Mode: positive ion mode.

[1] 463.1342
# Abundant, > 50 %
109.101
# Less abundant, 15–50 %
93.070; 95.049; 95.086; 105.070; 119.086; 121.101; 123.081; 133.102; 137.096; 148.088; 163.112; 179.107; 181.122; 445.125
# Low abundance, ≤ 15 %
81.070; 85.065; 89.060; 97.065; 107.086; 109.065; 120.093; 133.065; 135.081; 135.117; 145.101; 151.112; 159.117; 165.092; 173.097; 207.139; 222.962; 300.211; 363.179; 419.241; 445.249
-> Tentative formulas, best first: C21H23N2O10+, score 0.57. Top candidate: [M+H]+ of C21H22N2O10. If C21H23N2O10+: assigned ions: 445.125 C21H21N2O9+, 207.139 C13H19O2+, 181.122 C11H17O2+, 179.107 C11H15O2+, 173.097 C12H13O+, 165.092 C10H13O2+, 163.112 C11H15O+, 159.117 C12H15+, 151.112 C10H15O+, 145.101 C11H13+, 137.096 C9H13O+, 135.117 C10H15+, 135.081 C9H11O+, 133.102 C10H13+, 133.065 C9H9O+, 123.081 C8H11O+, 121.101 C9H13+, 119.086 C9H11+, 109.101 C8H13+, 109.065 C7H9O+, 107.086 C8H11+, 105.070 C8H9+, 97.065 C6H9O+, 95.086 C7H11+, 95.049 C6H7O+, 93.070 C7H9+, 89.060 C4H9O2+, 85.065 C5H9O+, 81.070 C6H9+. Neutral losses: H2O to 445.125. RT = 8.7 min

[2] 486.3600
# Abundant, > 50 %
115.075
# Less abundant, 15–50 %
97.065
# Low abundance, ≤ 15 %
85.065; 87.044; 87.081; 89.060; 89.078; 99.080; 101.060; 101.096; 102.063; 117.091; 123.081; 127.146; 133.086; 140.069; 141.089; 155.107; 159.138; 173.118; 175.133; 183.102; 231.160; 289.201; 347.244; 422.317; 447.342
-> Tentative formulas, best first: C30H48NO4+, score 0.39; C27H52NO4S+, score 0.18. Low-mass fragments fit 173.118 C9H17O3+, 117.091 C6H13O2+, 115.075 C6H11O2+, 101.096 C6H13O+, 101.060 C5H9O2+, 97.065 C6H9O+. RT = 8.8 min

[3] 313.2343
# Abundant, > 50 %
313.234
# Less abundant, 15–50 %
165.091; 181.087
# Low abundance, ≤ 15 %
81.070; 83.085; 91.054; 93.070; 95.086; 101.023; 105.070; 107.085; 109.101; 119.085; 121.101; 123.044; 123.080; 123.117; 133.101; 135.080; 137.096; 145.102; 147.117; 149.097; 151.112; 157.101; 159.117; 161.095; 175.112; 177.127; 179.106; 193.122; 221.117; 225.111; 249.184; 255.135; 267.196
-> Low-mass fragments fit 109.101 C8H13+, 107.085 C8H11+, 105.070 C8H9+, 101.023 C4H5O3+, 95.086 C7H11+, 93.070 C7H9+, 91.054 C7H7+, 83.085 C6H11+, 81.070 C6H9+. Commonly read as 91.054 (benzyl or tropylium), though other structures fit. RT = 8.8 min

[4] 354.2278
# Abundant, > 50 %
83.086 [C6H11+]; 111.081 [C7H11O+]; 155.062; 176.107 [C11H14NO+]; 322.201 [C18H28NO4+ (CH4O lost)]
# Less abundant, 15–50 %
81.070 [C6H9+]; 91.054 [C7H7+]; 93.070 [C7H9+]; 95.086 [C7H11+]; 105.070 [C8H9+]; 107.086 [C8H11+]; 111.044 [C6H7O2+]; 119.086 [C9H11+]; 121.101 [C9H13+]; 129.091 [C7H13O2+]; 131.086 [C10H11+]; 133.102 [C10H13+]; 134.060 [C8H8NO+]; 138.092 [C8H12NO+]; 145.101 [C11H13+]; 148.076 [C9H10NO+]; 153.091 [C9H13O2+]; 157.101 [C12H13+]; 167.107 [C10H15O2+]; 276.196 [C17H26NO2+ (C2H6O3 lost)]; 279.151; 304.190 [C18H26NO3+ (CH6O2 lost)]
# Low abundance, ≤ 15 %
79.054 [C6H7+]; 109.065 [C7H9O+]; 117.070 [C9H9+]; 126.092 [C7H12NO+]; 143.086 [C11H11+]; 148.112 [C10H14N+]; 149.096 [C10H13O+]; 151.112 [C10H15O+]; 318.208 [C19H28NO3+ (2 H2O lost)]
-> Likely formula C19H31NO5 ([M+H]+, ion C19H32NO5+). Confidence 0.83. RT = 8.8 min

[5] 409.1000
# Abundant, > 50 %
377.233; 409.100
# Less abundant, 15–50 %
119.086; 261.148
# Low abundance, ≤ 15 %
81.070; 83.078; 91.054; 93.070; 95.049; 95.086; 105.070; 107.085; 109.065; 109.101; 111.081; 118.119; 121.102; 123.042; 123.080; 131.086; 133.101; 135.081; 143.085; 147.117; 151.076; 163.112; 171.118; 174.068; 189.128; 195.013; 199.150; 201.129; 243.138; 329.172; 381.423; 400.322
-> Low-mass fragments fit 171.118 C13H15+, 163.112 C11H15O+, 151.076 C9H11O2+, 147.117 C11H15+, 143.085 C11H11+, 135.081 C9H11O+, 133.101 C10H13+, 131.086 C10H11+, 123.080 C8H11O+, 121.102 C9H13+, 119.086 C9H11+, 111.081 C7H11O+, 109.101 C8H13+, 109.065 C7H9O+, 107.085 C8H11+, 105.070 C8H9+, 95.086 C7H11+, 93.070 C7H9+, 91.054 C7H7+, 81.070 C6H9+. RT = 8.9 min

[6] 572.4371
# Abundant, > 50 %
89.060 [C4H9O2+]; 133.086 [C6H13O3+]; 371.228 [C16H35O9+]
# Less abundant, 15–50 %
177.112 [C8H17O4+]
# Low abundance, ≤ 15 %
83.086; 87.044; 97.101; 107.070; 111.117; 131.070; 211.169; 221.139; 239.150; 283.175 [C12H27O7+]; 327.202; 447.348
-> Likely formula C28H58O10 ([M+NH4]+, ion C28H62NO10+). Confidence 0.97. RT = 9.1 min.
Ranked candidates for C28H58O10 [M+NH4]+: CCCCCCCCCCC(O)COCCOCCOCCOCCOCCOCCOCCOCCO (0.19); OCCCCCCCCCCCCOCCOCCOCCOCCOCCOCCOCCOCCO (in silico) (0.11); none of these (0.70)

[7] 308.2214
# Abundant, > 50 %
85.065 [C5H9O+]
# Less abundant, 15–50 %
206.154 [C13H20NO+]; 207.162 [C13H21NO+•]; 291.220 [C18H29NO2+•]; 308.223 [C18H30NO3+ (precursor)]
# Low abundance, ≤ 15 %
79.054 [C6H7+]; 81.070 [C6H9+]; 91.054; 93.070; 95.086; 107.086; 108.081; 108.089; 109.065; 109.101 [C8H13+]; 110.097; 119.086; 121.101; 150.091 [C9H12NO+]; 162.128 [C11H16N+]; 164.144; 224.061; 224.165; 248.201
-> Tentative composition C18H30NO3+. Confidence 0.64. RT = 9.1 min

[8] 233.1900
# Abundant, > 50 %
215.144; 215.179 [C16H23+ (H2O lost)]; 233.189 [C16H25O+ (precursor)]
# Less abundant, 15–50 %
107.086 [C8H11+]; 119.086 [C9H11+]; 121.102 [C9H13+]; 131.086 [C10H11+]; 133.101 [C10H13+]; 135.117 [C10H15+ (C6H10O lost)]; 145.101 [C11H13+ (C5H12O lost)]; 147.117 [C11H15+ (C5H10O lost)]; 149.096 [C10H13O+ (C6H12 lost)]; 149.133 [C11H17+ (C5H8O lost)]; 159.117 [C12H15+ (C4H10O lost)]; 173.133 [C13H17+ (C3H8O lost)]; 189.128 [C13H17O+ (C3H8 lost)]
# Low abundance, ≤ 15 %
79.054 [C6H7+]; 81.070 [C6H9+]; 85.065 [C5H9O+]; 91.054 [C7H7+]; 93.070 [C7H9+]; 95.049 [C6H7O+]; 95.086 [C7H11+]; 99.081 [C6H11O+]; 105.070 [C8H9+]; 109.065 [C7H9O+]; 117.070 [C9H9+]; 121.065 [C8H9O+]; 135.081 [C9H11O+ (C7H14 lost)]; 159.081; 173.096; 177.091; 187.149 [C14H19+ (C2H6O lost)]; 189.164 [C14H21+ (C2H4O lost)]; 191.143 [C13H19O+ (C3H6 lost)]; 200.120
-> The ion is C16H25O+. Confidence 1.00. RT = 9.1 min

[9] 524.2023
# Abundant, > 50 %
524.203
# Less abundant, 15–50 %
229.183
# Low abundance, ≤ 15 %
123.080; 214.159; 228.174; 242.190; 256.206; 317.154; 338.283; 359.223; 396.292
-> Tentative formulas, best first: C27H30N3O8+, score 0.28. RT = 9.2 min

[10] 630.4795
# Abundant, > 50 %
89.060 [C4H9O2+]; 133.086 [C6H13O3+]
# Less abundant, 15–50 %
177.112 [C8H17O4+]; 415.254 [C18H39O10+]
# Low abundance, ≤ 15 %
87.044 [C4H7O2+]; 97.101; 107.070; 117.091; 131.071; 145.086; 221.139 [C10H21O5+]; 239.149; 283.175; 327.202; 371.228; 447.347
-> Likely formula C31H64O11 ([M+NH4]+, ion C31H68NO11+). Confidence 0.82. RT = 9.6 min.
Ranked candidates for C31H64O11 [M+NH4]+: CCCCCCCCCCCOCCOCCOCCOCCOCCOCCOCCOCCOCCOCCO (0.35); CCCCCC(CCCCC)OCCOCCOCCOCCOCCOCCOCCOCCOCCOCCO (0.07); none of these (0.58)

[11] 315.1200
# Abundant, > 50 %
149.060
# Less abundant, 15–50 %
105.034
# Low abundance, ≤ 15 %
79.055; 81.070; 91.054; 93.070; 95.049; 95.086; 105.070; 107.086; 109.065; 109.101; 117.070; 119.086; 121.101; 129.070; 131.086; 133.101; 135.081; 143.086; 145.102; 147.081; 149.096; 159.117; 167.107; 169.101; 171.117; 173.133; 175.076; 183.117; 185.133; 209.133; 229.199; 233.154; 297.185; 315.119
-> Tentative formulas, best first: C14H23N2O2S2+, score 0.10. Low-mass fragments fit 95.086 C7H11+, 93.070 C7H9+, 81.070 C6H9+. RT = 9.9 min

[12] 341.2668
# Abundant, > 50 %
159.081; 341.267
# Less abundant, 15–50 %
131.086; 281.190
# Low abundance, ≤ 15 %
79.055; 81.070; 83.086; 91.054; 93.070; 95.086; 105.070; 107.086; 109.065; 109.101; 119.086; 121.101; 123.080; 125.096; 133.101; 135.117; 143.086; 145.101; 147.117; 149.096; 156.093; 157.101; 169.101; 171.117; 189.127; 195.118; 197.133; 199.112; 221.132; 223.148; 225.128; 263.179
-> Low-mass fragments fit 135.117 C10H15+, 133.101 C10H13+, 131.086 C10H11+, 125.096 C8H13O+, 121.101 C9H13+, 119.086 C9H11+, 109.101 C8H13+, 107.086 C8H11+, 105.070 C8H9+, 95.086 C7H11+, 93.070 C7H9+, 91.054 C7H7+, 81.070 C6H9+, 79.055 C6H7+. RT = 10.0 min

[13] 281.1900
# Abundant, > 50 %
165.091; 281.191 [C20H25O+ (precursor)]
# Less abundant, 15–50 %
81.070 [C6H9+]; 91.054 [C7H7+]; 93.070 [C7H9+]; 95.086 [C7H11+]; 105.070 [C8H9+]; 107.086 [C8H11+]; 109.101 [C8H13+]; 119.086 [C9H11+]; 121.101 [C9H13+]; 123.081 [C8H11O+]; 131.086 [C10H11+]; 133.101 [C10H13+]; 143.086 [C11H11+]; 145.102 [C11H13+]; 157.102 [C12H13+]; 159.081 [C11H11O+]; 159.117 [C12H15+]; 161.096 [C11H13O+]; 169.101 [C13H13+]; 171.117 [C13H15+]; 189.128 [C13H17O+ (C7H8 lost)]; 197.133 [C15H17+ (C5H8O lost)]; 221.133 [C17H17+ (C3H8O lost)]; 221.154
# Low abundance, ≤ 15 %
79.055 [C6H7+]; 123.117 [C9H15+]; 147.117 [C11H15+]; 156.093 [C12H12+•]; 182.109 [C14H14+•]; 207.118; 211.148 [C16H19+ (C4H6O lost)]; 223.149 [C17H19+ (C3H6O lost)]; 225.129; 263.182
-> The ion is C20H25O+. Confidence 0.97. RT = 10.0 min

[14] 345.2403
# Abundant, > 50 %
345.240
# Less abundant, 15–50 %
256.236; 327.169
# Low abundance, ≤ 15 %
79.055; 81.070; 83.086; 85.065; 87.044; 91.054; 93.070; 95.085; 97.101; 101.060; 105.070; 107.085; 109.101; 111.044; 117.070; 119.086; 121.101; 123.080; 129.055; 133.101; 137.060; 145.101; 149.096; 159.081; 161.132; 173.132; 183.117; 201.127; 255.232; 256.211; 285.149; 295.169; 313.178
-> Low-mass fragments fit 173.132 C13H17+, 161.132 C12H17+, 149.096 C10H13O+, 145.101 C11H13+, 133.101 C10H13+, 129.055 C6H9O3+, 123.080 C8H11O+, 121.101 C9H13+, 119.086 C9H11+, 117.070 C9H9+, 109.101 C8H13+, 107.085 C8H11+, 105.070 C8H9+, 101.060 C5H9O2+, 97.101 C7H13+, 95.085 C7H11+, 93.070 C7H9+, 91.054 C7H7+, 87.044 C4H7O2+, 85.065 C5H9O+, 83.086 C6H11+, 81.070 C6H9+, 79.055 C6H7+. RT = 10.0 min

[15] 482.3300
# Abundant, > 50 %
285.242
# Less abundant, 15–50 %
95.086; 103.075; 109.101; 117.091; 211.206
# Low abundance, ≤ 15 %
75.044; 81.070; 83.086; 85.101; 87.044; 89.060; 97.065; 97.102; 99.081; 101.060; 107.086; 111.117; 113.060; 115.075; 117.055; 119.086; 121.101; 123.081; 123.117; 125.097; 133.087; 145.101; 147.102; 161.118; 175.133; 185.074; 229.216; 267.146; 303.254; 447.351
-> Tentative formulas, best first: C27H48NO4S+, score 0.87. Top candidate: [M+H]+ of C27H47NO4S. If C27H48NO4S+: fragments: 303.254 C17H35O4+, 285.242 C17H33O3+, 229.216 C14H29O2+, 211.206 C14H27O+, 175.133 C9H19O3+, 161.118 C8H17O3+, 147.102 C7H15O3+, 123.081 C8H11O+, 117.091 C6H13O2+, 115.075 C6H11O2+, 111.117 C8H15+, 109.101 C8H13+, 103.075 C5H11O2+, 101.060 C5H9O2+, 97.102 C7H13+, 95.086 C7H11+, 85.101 C6H13+, 83.086 C6H11+, 81.070 C6H9+. RT = 10.1 min

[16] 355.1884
# Abundant, > 50 %
355.189 [C20H28NaO4+ (precursor)]
# Less abundant, 15–50 %
308.900; 337.186
# Low abundance, ≤ 15 %
79.055 [C6H7+]; 81.070 [C6H9+]; 83.086 [C6H11+]; 93.070 [C7H9+]; 95.086 [C7H11+]; 105.070 [C8H9+]; 107.086 [C8H11+]; 109.065 [C7H9O+]; 109.101 [C8H13+]; 119.086 [C9H11+]; 121.101 [C9H13+]; 123.081 [C8H11O+]; 123.117 [C9H15+]; 127.112 [C8H15O+]; 133.101 [C10H13+]; 135.117 [C10H15+]; 137.096 [C9H13O+]; 145.102 [C11H13+]; 147.117 [C11H15+]; 149.096 [C10H13O+]; 151.076 [C9H11O2+]; 159.117 [C12H15+]; 171.117 [C13H15+]; 173.133 [C13H17+]; 177.091 [C11H13O2+]; 207.139 [C13H19O2+]; 218.868; 257.118 [C16H17O3+ (C4H11NaO lost)]; 258.125 [C16H18O3+•]; 281.129; 287.163 [C16H24NaO3+ (C4H4O lost)]; 319.185; 326.910
-> Tentative composition C20H28NaO4+. Confidence 0.60. RT = 10.1 min

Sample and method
Sample origin: Pseudo-nitzschia galaxiae
MS platform: Q-Exactive
Run details: material: culture dissolved organic matter; extract: filtered (DOM)
Dataset: Pseudonitzschia Metabolomes
